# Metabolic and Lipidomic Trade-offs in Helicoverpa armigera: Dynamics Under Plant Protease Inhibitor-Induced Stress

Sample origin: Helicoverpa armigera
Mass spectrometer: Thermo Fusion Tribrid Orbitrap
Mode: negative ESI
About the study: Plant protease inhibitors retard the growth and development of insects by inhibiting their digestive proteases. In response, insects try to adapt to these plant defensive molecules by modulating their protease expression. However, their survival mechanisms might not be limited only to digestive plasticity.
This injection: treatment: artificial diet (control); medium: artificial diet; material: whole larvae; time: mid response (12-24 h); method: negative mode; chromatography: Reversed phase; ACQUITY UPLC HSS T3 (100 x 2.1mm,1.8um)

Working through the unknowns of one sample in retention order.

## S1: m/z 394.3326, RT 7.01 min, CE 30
++++ > 60 % at m/z 130.0873 [C6H12NO2-].
+++ 25–60 % at m/z 394.3332 [C24H44NO3- precursor].
++ 5–25 % at m/z 145.9413,189.9315,314.0255,350.3423 [C23H44NO- (CO2 lost)].
+ ≤ 5 % at m/z 121.9437,143.0610,241.8396.
Assignment: C24H44NO3-; most likely C24H45NO3 as [M-H]-. No structure assigned. Likely class: Carboxylic acids and derivatives. A better scan would help confirm this. Confidence 0.90.

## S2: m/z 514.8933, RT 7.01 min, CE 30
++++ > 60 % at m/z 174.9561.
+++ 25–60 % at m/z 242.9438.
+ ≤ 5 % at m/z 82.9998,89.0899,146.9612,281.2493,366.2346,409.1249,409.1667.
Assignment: Reads as inorganic or metal-containing ion. A better scan would help confirm this. Confidence 0.78.

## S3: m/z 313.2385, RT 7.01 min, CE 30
++++ > 60 % at m/z 313.2387 [C18H33O4- precursor].
+++ 25–60 % at m/z 183.1392 [C11H19O2-],201.1135 [C10H17O4-],255.2332 [C16H31O2- (C2H2O2 lost)].
++ 5–25 % at m/z 75.0084 [C2H3O3-],126.0551,129.0919 [C7H13O2-],141.1281 [C9H17O-],181.8671,216.1468,277.2180 [C18H29O2- (2 H2O lost)],290.2472,295.2281 [C18H31O3- (H2O lost)],311.2214.
Assignment: Likely the lipid FA 18:1;O2 (C18H34O4, [M-H]-). Confidence 0.76.

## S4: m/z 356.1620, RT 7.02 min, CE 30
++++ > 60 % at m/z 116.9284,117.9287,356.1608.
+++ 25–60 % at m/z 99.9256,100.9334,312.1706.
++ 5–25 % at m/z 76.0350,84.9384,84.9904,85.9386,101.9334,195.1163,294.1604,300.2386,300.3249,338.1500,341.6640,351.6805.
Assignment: Mass differences fit H2O to 338.1500, CO2 to 312.1706.

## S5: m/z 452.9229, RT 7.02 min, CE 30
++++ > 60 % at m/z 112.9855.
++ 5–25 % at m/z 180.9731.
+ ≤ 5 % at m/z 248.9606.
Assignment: Reads as salt cluster ion (C7H7O14Na6-). Confidence 0.96.

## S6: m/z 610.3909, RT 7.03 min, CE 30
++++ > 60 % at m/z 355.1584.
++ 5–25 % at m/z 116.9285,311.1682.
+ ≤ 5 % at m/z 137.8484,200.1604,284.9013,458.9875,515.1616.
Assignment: Tentative formulas, best first: C40H52NO4-, score 0.51. The first would be C40H53NO4 as [M-H]-.

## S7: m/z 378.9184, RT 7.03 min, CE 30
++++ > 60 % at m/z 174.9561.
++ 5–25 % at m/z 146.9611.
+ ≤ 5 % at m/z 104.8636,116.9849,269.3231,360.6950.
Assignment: Reads as inorganic or metal-containing ion. Confidence 0.65.

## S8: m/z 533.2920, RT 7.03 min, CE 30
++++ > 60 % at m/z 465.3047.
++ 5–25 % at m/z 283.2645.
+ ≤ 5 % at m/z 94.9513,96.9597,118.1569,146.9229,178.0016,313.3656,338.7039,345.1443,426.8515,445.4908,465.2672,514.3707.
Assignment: Tentative formulas, best first: C30H45O6S-, score 0.09.

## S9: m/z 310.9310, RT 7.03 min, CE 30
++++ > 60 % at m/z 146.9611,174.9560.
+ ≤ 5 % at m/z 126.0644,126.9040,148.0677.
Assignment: Reads as inorganic or metal-containing ion. A better scan would help confirm this. Confidence 0.78. The spectrum may be mixed.

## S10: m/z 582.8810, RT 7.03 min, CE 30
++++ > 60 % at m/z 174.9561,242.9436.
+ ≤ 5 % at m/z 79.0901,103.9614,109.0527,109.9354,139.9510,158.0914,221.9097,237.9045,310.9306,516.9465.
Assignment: Reads as inorganic or metal-containing ion. Confidence 0.80.

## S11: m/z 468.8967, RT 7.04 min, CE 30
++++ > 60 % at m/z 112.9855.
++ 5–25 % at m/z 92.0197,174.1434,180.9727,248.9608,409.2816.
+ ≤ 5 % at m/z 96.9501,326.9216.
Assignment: Reads as salt cluster ion (C7H3O10F6Na3K-). Confidence 0.67.

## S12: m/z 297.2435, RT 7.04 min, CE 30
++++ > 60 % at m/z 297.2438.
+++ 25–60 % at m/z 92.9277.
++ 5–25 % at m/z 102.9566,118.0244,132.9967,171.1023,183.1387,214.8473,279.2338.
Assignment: Tentative composition C18H33O3-.

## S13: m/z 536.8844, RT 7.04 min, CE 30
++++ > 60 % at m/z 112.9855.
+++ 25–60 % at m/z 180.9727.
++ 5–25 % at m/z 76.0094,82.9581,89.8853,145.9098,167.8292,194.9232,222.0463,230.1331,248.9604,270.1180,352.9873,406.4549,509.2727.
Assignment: Reads as inorganic or metal-containing ion. Confidence 0.80.

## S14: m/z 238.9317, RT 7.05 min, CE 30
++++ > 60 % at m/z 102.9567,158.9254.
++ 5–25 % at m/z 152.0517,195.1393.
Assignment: Reads as inorganic or metal-containing ion. A better scan would help confirm this. Confidence 0.78.

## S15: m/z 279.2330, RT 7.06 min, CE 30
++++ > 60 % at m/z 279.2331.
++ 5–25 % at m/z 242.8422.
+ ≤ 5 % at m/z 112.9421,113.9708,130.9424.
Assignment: Tentative composition C18H31O2-. Possibly formed in the source.
